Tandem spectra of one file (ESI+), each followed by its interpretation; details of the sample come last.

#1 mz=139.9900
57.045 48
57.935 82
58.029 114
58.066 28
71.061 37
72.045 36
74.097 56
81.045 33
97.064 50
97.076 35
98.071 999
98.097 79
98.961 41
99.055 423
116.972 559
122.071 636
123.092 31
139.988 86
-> Not annotated. RT 7.1 min.

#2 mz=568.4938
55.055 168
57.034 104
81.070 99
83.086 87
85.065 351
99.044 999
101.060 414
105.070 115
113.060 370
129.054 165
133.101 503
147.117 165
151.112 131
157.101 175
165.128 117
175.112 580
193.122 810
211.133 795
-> Best ion formula, uncertain: C34H66NO5+. This scan alone may not settle the call. Confidence 0.89. RT 7.2 min.
Annotated peaks: 55.055 C4H7+; 57.034 C3H5O+; 81.070 C6H9+; 83.086 C6H11+; 85.065 C5H9O+; 99.044 C5H7O2+; 101.060 C5H9O2+; 105.070 C8H9+; 113.060 C6H9O2+; 129.054 C6H9O3+; 147.117 C11H15+; 151.112 C10H15O+; 157.101 C12H13+; 165.128 C11H17O+; 175.112 C12H15O+; 193.122 C12H17O2+; 211.133 C12H19O3+

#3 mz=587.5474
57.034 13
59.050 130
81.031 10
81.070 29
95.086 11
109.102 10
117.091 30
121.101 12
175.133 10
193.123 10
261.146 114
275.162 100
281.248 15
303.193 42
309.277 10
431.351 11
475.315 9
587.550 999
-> Best ion formula, uncertain: C36H72N2NaO2+. This ion alone may not settle the call. RT 7.2 min.

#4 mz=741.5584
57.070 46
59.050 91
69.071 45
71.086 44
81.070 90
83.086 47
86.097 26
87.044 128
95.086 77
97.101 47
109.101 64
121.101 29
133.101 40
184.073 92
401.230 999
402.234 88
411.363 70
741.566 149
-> Small ions: 109.101 C8H13+, 95.086 C7H11+, 87.044 C4H7O2+, 81.070 C6H9+, 59.050 C3H7O+. RT 7.2 min.

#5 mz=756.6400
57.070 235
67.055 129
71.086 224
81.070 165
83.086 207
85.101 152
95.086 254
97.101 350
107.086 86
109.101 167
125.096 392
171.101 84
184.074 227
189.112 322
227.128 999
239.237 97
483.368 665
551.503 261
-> Small ions: 109.101 C8H13+, 107.086 C8H11+, 97.101 C7H13+, 95.086 C7H11+, 85.101 C6H13+, 83.086 C6H11+, 81.070 C6H9+, 71.086 C5H11+, 67.055 C5H7+, 57.070 C4H9+. RT 7.2 min.

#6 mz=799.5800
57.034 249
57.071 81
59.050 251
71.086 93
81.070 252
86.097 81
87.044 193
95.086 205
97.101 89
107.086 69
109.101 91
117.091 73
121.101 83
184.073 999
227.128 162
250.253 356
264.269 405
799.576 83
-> Small ions: 109.101 C8H13+, 107.086 C8H11+, 97.101 C7H13+, 95.086 C7H11+, 87.044 C4H7O2+, 86.097 C5H12N+, 81.070 C6H9+, 71.086 C5H11+, 59.050 C3H7O+, 57.071 C4H9+, 57.034 C3H5O+. RT 7.2 min.

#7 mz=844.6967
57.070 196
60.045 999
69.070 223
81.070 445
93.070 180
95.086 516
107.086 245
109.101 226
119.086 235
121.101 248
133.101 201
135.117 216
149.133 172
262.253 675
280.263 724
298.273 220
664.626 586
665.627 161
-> Small ions: 149.133 C11H17+, 135.117 C10H15+, 119.086 C9H11+, 109.101 C8H13+, 107.086 C8H11+, 95.086 C7H11+, 93.070 C7H9+, 81.070 C6H9+, 69.070 C5H9+, 60.045 C2H6NO+, 57.070 C4H9+. RT 7.2 min.

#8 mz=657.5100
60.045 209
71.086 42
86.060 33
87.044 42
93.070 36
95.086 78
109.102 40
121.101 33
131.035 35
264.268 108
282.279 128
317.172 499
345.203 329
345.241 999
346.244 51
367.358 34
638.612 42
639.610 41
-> Best ion formula, uncertain: C39H70NaO6+. This scan alone may not settle the call. Confidence 0.69. RT 7.2 min.
Annotated peaks: 71.086 C5H11+; 87.044 C4H7O2+; 95.086 C7H11+; 317.172 C17H26NaO4+; 345.203 C19H30NaO4+

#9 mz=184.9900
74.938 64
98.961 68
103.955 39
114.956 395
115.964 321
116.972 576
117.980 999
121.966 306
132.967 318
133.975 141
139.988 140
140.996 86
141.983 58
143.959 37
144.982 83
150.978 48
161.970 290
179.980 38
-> Likely inorganic or metal-containing ion. Confidence 0.80. RT 7.2 min.

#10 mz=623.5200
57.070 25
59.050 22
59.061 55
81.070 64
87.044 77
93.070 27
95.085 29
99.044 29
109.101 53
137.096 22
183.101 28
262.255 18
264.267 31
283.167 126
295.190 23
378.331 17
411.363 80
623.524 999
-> Best ion formula, uncertain: C36H72NaO6+. This ion alone may not settle the call. Confidence 0.52. RT 7.3 min.
Annotated peaks: 57.070 C4H9+; 59.050 C3H7O+; 81.070 C6H9+; 87.044 C4H7O2+; 93.070 C7H9+; 95.085 C7H11+; 99.044 C5H7O2+; 109.101 C8H13+; 137.096 C9H13O+; 183.101 C10H15O3+; 623.524 C36H72NaO6+ (precursor)

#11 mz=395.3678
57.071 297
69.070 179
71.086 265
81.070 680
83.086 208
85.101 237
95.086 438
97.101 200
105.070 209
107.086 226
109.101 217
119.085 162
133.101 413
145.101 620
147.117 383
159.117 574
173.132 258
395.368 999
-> Likely formula C29H50O2 ([M+H-2H2O]+, ion C29H47+). Class: Steroids and steroid derivatives. Confidence 0.86. RT 7.3 min.
Annotated peaks: 57.071 C4H9+; 69.070 C5H9+; 71.086 C5H11+; 81.070 C6H9+; 83.086 C6H11+; 85.101 C6H13+; 95.086 C7H11+; 97.101 C7H13+; 105.070 C8H9+; 107.086 C8H11+; 109.101 C8H13+; 119.085 C9H11+; 145.101 C11H13+; 147.117 C11H15+; 159.117 C12H15+; 173.132 C13H17+; 395.368 C29H47+ (precursor)

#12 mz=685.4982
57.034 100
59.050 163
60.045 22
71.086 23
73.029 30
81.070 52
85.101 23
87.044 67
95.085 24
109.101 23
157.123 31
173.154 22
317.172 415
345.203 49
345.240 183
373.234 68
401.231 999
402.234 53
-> Small ions: 87.044 C4H7O2+, 81.070 C6H9+, 59.050 C3H7O+, 57.034 C3H5O+. Tentative formulas, best first: C37H69N2O9+, score 0.15. RT 7.3 min.

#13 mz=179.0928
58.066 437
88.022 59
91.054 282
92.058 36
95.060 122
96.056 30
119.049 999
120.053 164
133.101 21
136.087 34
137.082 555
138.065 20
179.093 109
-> Composition C8H11N4O+; not identified further. Confidence 0.99. RT 7.3 min.
Annotated peaks: 58.066 C3H8N+ (C5H3N3O lost); 95.060 C5H7N2+ (C3H4N2O lost); 137.082 C6H9N4+ (C2H2O lost); 179.093 C8H11N4O+ (precursor)

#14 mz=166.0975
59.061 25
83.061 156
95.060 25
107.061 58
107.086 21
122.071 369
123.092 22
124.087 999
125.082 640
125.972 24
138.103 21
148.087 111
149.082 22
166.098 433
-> Likely formula C8H11N3O ([M+H]+, ion C8H12N3O+). Confidence 0.87. RT 7.3 min.
Annotated peaks: 83.061 C4H7N2+ (C4H5NO lost); 107.061 C6H7N2+ (C2H5NO lost); 122.071 C6H8N3+ (C2H4O lost); 124.087 C6H10N3+ (C2H2O lost); 148.087 C8H10N3+ (H2O lost); 166.098 C8H12N3O+ (precursor)
Chance of each structure for C8H11N3O [M+H]+: 5% N-[(2-methylpyrimidin-4-yl)methyl]acetamide, CC(=O)NCc1ccnc(C)n1; 5% CC(=O)Cc1cnc(C)nc1N (in silico); 3% Cc1ncc(CCC=O)c(N)n1 (in silico); 87% not listed

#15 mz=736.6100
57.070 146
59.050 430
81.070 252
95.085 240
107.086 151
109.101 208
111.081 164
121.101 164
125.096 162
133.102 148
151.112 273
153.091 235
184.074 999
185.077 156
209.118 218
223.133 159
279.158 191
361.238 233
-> Small ions: 151.112 C10H15O+, 111.081 C7H11O+, 109.101 C8H13+, 107.086 C8H11+, 95.085 C7H11+, 81.070 C6H9+, 59.050 C3H7O+, 57.070 C4H9+. RT 7.3 min.

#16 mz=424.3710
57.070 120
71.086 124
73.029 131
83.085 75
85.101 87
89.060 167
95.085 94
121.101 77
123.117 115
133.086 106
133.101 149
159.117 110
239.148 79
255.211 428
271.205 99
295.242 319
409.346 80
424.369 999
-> Small ions: 159.117 C12H15+, 123.117 C9H15+, 95.085 C7H11+, 89.060 C4H9O2+, 85.101 C6H13+, 83.085 C6H11+, 73.029 C3H5O2+, 71.086 C5H11+, 57.070 C4H9+. Possible markers: 89.060 (polyethylene glycol unit). RT 7.3 min.

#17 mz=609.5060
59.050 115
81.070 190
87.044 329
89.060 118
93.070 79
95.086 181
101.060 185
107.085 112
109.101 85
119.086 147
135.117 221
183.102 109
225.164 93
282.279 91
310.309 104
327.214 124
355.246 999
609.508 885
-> Small ions: 135.117 C10H15+, 119.086 C9H11+, 109.101 C8H13+, 107.085 C8H11+, 95.086 C7H11+, 93.070 C7H9+, 89.060 C4H9O2+, 87.044 C4H7O2+, 81.070 C6H9+, 59.050 C3H7O+. RT 7.3 min.

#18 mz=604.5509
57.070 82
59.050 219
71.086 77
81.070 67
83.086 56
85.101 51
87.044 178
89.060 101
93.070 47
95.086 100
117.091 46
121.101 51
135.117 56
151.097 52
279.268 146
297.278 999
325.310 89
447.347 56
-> Tentative formulas, best first: C35H74NO6+, score 0.50. The first would be C35H70O6 as [M+NH4]+. If C35H74NO6+: fragment formulas: 325.310 C21H41O2+, 297.278 C19H37O2+, 279.268 C19H35O+, 151.097 C6H15O4+, 135.117 C10H15+, 117.091 C6H13O2+, 95.086 C7H11+, 93.070 C7H9+, 87.044 C4H7O2+, 85.101 C6H13+, 83.086 C6H11+, 81.070 C6H9+, 71.086 C5H11+, 59.050 C3H7O+, 57.070 C4H9+. RT 7.3 min.

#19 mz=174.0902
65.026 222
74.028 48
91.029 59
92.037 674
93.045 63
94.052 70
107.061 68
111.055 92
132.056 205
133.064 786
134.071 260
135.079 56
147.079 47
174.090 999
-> Small ions: 134.071 C7H8N3+, 107.061 C6H7N2+. RT 7.3 min.

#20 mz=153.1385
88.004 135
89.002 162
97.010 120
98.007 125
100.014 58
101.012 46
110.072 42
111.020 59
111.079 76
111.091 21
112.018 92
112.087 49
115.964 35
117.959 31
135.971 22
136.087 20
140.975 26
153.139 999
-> Best ion formula, uncertain: C9H17N2+. This ion alone may not settle the call. RT 7.3 min.

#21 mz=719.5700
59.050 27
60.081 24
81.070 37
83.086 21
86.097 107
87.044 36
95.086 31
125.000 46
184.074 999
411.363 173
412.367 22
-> Likely formula C39H79N2O7P ([M+H]+, ion C39H80N2O7P+). Confidence 0.83. RT 7.3 min.
Annotated peaks: 86.097 C5H12N+; 125.000 C2H6O4P+; 184.074 C5H15NO4P+

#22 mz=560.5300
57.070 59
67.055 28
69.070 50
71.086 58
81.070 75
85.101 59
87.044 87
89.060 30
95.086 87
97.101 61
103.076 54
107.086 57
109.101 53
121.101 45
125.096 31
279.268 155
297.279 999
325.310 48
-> Small ions: 109.101 C8H13+, 107.086 C8H11+, 103.076 C5H11O2+, 97.101 C7H13+, 95.086 C7H11+, 87.044 C4H7O2+, 85.101 C6H13+, 81.070 C6H9+, 71.086 C5H11+, 57.070 C4H9+. RT 7.4 min.

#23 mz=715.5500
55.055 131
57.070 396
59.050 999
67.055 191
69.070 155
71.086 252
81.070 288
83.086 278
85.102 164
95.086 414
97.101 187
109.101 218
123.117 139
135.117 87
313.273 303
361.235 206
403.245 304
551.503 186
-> Small ions: 135.117 C10H15+, 123.117 C9H15+, 109.101 C8H13+, 97.101 C7H13+, 95.086 C7H11+, 85.102 C6H13+, 83.086 C6H11+, 81.070 C6H9+, 71.086 C5H11+, 69.070 C5H9+, 67.055 C5H7+, 59.050 C3H7O+, 57.070 C4H9+, 55.055 C4H7+. RT 7.4 min.

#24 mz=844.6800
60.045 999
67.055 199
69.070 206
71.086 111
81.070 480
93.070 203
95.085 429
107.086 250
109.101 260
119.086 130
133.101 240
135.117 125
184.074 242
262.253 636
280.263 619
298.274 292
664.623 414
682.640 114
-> Small ions: 135.117 C10H15+, 119.086 C9H11+, 109.101 C8H13+, 107.086 C8H11+, 95.085 C7H11+, 93.070 C7H9+, 81.070 C6H9+, 71.086 C5H11+, 69.070 C5H9+, 67.055 C5H7+, 60.045 C2H6NO+. RT 7.4 min.

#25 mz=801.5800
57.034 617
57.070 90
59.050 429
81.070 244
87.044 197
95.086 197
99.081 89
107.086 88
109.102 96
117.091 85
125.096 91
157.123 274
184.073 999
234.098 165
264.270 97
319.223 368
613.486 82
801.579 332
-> Small ions: 157.123 C9H17O2+, 109.102 C8H13+, 107.086 C8H11+, 99.081 C6H11O+, 95.086 C7H11+, 87.044 C4H7O2+, 81.070 C6H9+, 59.050 C3H7O+, 57.070 C4H9+, 57.034 C3H5O+. RT 7.4 min.

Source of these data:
Sample origin: Homo sapiens
Mass spectrometer: Q Exactive
Preparation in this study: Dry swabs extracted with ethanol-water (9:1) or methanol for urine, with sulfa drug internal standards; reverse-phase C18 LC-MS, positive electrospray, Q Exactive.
Clinical group: healthy
Material: arm skin
Extract: ethanol-water (9:1)
Method: C18 positive ESI, Q Exactive
Data set: Amerindians UrbanizationGradient
Accession: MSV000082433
